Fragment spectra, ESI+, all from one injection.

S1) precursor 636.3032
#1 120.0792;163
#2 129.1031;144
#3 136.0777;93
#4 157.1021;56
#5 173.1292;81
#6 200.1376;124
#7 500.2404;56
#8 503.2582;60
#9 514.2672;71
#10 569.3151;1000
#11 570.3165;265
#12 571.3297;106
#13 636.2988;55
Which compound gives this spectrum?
Fragments with one fitting formula: 157.1021 C12H13+, 129.1031 C6H13N2O+. No confident formula. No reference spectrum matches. Eluted at 199 s.

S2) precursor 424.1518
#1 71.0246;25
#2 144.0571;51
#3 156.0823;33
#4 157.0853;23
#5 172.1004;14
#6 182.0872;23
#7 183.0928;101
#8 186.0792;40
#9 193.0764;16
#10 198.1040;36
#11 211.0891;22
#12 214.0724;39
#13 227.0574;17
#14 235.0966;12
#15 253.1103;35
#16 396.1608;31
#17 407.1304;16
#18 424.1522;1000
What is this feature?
Fragments with one fitting formula: 71.0246 C2H3N2O+. No confident formula. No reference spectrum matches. Eluted at 325 s.

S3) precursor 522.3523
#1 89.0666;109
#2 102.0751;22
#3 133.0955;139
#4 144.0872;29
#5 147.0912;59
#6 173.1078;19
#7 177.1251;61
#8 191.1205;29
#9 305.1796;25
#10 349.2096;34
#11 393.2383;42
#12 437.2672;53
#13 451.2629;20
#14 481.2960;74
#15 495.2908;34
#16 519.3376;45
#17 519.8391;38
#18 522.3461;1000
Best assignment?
Fragments with one fitting formula: 173.1078 C11H13N2+, 147.0912 C9H11N2+. No confident formula. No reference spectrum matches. Eluted at 371 s.

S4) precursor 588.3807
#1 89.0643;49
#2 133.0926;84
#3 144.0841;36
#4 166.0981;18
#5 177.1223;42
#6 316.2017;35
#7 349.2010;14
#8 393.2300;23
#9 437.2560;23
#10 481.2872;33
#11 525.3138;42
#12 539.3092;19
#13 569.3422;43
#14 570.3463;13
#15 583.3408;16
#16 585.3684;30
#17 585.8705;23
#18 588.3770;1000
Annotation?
No confident formula. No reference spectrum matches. Eluted at 373 s.

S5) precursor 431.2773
#1 85.1006;36 <C6H13+>
#2 121.0668;39
#3 151.0746;45
#4 165.0910;51 <C10H13O2+>
#5 329.2452;91 <C20H34NaO2+>
#6 363.2866;40
#7 401.2690;72 <C23H38NaO4+ (CH2O lost)>
#8 429.3091;53
#9 431.2773;1000 <C24H40NaO5+ (precursor)>
What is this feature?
Best ion formula, uncertain: C24H40NaO5+. Eluted at 437 s.

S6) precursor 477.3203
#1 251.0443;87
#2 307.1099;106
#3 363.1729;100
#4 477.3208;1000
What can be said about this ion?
Best ion formula, uncertain: C26H46NaO6+. This ion alone may not settle the call. Eluted at 448 s.

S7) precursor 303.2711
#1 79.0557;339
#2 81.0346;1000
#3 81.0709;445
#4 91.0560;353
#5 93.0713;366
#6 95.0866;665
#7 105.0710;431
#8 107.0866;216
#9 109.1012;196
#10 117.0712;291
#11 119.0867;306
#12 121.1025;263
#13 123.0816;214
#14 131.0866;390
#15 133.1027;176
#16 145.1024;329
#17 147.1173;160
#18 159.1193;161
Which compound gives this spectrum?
Fragments with one fitting formula: 145.1024 C11H13+, 131.0866 C10H11+, 119.0867 C9H11+, 107.0866 C8H11+, 95.0866 C7H11+, 81.0709 C6H9+. No confident formula. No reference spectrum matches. Eluted at 476 s.

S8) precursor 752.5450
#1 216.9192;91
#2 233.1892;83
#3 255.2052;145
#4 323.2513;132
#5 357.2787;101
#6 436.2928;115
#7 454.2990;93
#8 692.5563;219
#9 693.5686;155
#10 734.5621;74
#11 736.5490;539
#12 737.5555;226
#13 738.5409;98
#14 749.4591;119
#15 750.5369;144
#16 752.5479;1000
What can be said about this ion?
Composition C44H75NNaO7+; not identified further. This ion alone may not settle the call. Eluted at 532 s.

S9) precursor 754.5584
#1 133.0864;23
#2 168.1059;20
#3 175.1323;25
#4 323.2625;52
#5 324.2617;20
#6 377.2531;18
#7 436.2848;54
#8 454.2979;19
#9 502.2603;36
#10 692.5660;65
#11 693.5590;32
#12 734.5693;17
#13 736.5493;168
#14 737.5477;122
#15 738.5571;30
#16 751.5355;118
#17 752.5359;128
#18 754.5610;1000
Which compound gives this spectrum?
Best ion formula, uncertain: C44H77NNaO7+. This ion alone may not settle the call. Eluted at 533 s.

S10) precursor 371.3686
#1 81.0707;510 <C6H9+>
#2 93.0707;299 <C7H9+>
#3 95.0868;1000
#4 107.0856;361 <C8H11+>
#5 109.1008;728 <C8H13+>
#6 121.1017;604 <C9H13+>
#7 123.1178;400 <C9H15+>
#8 133.1028;198
#9 135.1168;780 <C10H15+>
#10 137.1333;286 <C10H17+>
#11 147.1172;183 <C11H15+>
#12 149.1333;889 <C11H17+>
#13 151.1478;198 <C11H19+>
#14 163.1488;356 <C12H19+>
#15 177.1663;232
#16 189.1669;177
#17 203.1810;188 <C15H23+>
#18 371.3682;156 <C27H47+ (precursor)>
Annotation?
Composition C27H47+; not identified further. Eluted at 633 s.

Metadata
Sample origin: Homo sapiens
MS platform: maXis
Preparation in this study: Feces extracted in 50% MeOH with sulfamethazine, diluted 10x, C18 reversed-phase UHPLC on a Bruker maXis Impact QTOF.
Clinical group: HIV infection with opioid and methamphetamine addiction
Method: C18 RP-UHPLC, Bruker maXis Impact
Material: feces
Extract: 50% methanol
Treatment: with buffer
Dataset: SEED - HNRC MIBI HIV fecal samples 04042019
